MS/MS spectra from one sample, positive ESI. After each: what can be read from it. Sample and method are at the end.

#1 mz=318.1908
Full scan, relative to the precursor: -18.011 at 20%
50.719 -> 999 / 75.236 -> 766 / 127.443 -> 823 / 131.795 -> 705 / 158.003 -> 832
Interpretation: Tentative composition C15H28NO6+. This scan alone may not settle the call. Much of the strong signal is not assigned to this ion. RT 20.0 min. Collision energy 30.

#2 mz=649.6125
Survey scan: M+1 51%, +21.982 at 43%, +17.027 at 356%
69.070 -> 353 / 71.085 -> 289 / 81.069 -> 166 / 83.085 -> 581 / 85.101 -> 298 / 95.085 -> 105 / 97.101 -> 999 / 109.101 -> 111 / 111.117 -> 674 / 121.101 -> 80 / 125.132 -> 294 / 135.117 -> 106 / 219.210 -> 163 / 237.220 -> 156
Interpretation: Tentative composition C42H81O4+. Confidence 0.80. RT 20.0 min. Collision energy 30.
Fragment ions: m/z 69.070 C5H9+; m/z 71.085 C5H11+; m/z 81.069 C6H9+; m/z 83.085 C6H11+; m/z 85.101 C6H13+; m/z 95.085 C7H11+; m/z 97.101 C7H13+; m/z 109.101 C8H13+; m/z 111.117 C8H15+; m/z 121.101 C9H13+; m/z 125.132 C9H17+; m/z 135.117 C10H15+; m/z 219.210 C16H27+; m/z 237.220 C16H29O+

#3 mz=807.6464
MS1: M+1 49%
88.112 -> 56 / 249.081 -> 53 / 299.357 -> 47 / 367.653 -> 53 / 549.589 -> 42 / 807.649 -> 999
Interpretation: The ion is C50H88NaO6+. This ion alone may not settle the call. RT 20.0 min. Collision energy 30.

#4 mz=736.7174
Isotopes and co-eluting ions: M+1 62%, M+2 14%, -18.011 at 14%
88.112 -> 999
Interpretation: Tentative composition C47H94NO4+. This scan alone may not settle the call. Confidence 0.81. RT 20.0 min. Collision energy 30.

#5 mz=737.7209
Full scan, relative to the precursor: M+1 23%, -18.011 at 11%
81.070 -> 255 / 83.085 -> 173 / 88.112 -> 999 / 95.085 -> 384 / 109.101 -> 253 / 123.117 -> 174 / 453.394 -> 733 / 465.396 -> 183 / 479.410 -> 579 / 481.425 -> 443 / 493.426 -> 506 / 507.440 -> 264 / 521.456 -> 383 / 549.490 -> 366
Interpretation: Tentative composition C47H94NO4+. What was isolated is the M+1 isotope of that ion. Confidence 0.69. RT 20.0 min. Collision energy 30.

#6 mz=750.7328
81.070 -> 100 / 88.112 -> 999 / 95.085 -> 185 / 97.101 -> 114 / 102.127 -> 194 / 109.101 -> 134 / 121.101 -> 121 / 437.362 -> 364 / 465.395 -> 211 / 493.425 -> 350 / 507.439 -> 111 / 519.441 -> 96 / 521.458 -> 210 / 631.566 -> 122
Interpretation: Low-mass fragments fit 121.101 C9H13+, 109.101 C8H13+, 102.127 C6H16N+, 97.101 C7H13+, 95.085 C7H11+, 88.112 C5H14N+, 81.070 C6H9+. Candidate ion formulas, none certain: C48H96NO4+ 0.47. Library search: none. The spectrum may be mixed. RT 20.0 min. Collision energy 30.

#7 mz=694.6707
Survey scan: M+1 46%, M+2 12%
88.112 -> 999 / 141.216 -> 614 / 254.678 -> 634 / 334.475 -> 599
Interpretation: Tentative composition C44H88NO4+. This scan alone may not settle the call. Much of the strong signal is not assigned to this ion. RT 20.0 min. Collision energy 30.

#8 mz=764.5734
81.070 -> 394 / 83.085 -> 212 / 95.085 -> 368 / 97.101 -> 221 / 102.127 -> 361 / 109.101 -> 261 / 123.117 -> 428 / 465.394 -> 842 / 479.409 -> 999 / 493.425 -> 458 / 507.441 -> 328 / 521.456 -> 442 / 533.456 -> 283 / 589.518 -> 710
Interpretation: Low-mass fragments fit 123.117 C9H15+, 109.101 C8H13+, 102.127 C6H16N+, 97.101 C7H13+, 95.085 C7H11+, 83.085 C6H11+, 81.070 C6H9+. No formula scored well. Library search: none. The spectrum may be mixed. RT 20.0 min. Collision energy 30.

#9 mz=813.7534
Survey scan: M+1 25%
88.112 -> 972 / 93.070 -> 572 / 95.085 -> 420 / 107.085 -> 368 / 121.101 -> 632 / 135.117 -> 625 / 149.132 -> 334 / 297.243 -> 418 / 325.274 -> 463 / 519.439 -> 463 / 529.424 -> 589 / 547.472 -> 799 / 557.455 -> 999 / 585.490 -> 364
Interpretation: Low-mass fragments fit 149.132 C11H17+, 135.117 C10H15+, 121.101 C9H13+, 107.085 C8H11+, 95.085 C7H11+, 93.070 C7H9+, 88.112 C5H14N+. No formula scored well. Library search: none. RT 20.0 min. Collision energy 30.

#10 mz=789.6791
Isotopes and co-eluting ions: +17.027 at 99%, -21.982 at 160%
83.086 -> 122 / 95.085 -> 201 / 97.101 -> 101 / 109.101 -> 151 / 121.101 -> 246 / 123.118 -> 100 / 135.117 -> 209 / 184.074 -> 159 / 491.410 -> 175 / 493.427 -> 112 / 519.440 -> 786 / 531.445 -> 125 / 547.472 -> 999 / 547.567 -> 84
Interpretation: Tentative composition C49H90NO6+. RT 20.0 min. Collision energy 30.

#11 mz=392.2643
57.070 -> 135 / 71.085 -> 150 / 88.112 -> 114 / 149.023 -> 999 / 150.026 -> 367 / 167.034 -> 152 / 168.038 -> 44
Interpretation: Low-mass fragments fit 88.112 C5H14N+, 71.085 C5H11+, 57.070 C4H9+. No formula scored well. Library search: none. The spectrum may be mixed. RT 20.0 min. Collision energy 30.

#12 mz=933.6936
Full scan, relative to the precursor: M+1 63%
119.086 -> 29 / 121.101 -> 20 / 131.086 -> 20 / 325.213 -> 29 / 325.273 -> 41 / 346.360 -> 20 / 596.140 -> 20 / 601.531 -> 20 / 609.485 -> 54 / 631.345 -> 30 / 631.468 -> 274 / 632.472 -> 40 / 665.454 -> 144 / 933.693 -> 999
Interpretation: Tentative composition C60H94NaO6+. RT 20.0 min. Collision energy 30.
Fragment ions: m/z 119.086 C9H11+; m/z 121.101 C9H13+; m/z 131.086 C10H11+; m/z 325.213 C20H30NaO2+; m/z 325.273 C20H37O3+; m/z 601.531 C41H70NaO+; m/z 631.468 C40H64NaO4+; m/z 933.693 C60H94NaO6+ precursor

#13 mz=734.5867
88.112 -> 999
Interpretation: Low-mass fragments fit 88.112 C5H14N+. Candidate ion formulas, none certain: C51H76NO2+ 0.48. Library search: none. The spectrum may be mixed. RT 20.0 min. Collision energy 30.

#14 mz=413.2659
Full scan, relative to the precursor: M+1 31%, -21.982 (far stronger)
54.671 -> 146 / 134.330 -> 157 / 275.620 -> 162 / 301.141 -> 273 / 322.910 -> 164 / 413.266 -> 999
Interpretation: The ion is C24H38NaO4+. This scan alone may not settle the call. RT 20.0 min. Collision energy 30.

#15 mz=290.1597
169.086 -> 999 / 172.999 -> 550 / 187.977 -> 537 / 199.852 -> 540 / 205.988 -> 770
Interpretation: Tentative composition C13H24NO6+. Much of the strong signal is not assigned to this ion. The spectrum may be mixed. RT 20.0 min. Collision energy 30.

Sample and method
Sample origin: Caenorhabditis elegans
Acquired on: Thermo Orbitrap ID-X Tribrid
Medium: NGM plates with OP50, 51 mM NaCl
Genotype: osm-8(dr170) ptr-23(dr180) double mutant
Method: positive mode lipidomics, C18
Time: day 1 adult
Material: whole worms (day 1 adults)
Run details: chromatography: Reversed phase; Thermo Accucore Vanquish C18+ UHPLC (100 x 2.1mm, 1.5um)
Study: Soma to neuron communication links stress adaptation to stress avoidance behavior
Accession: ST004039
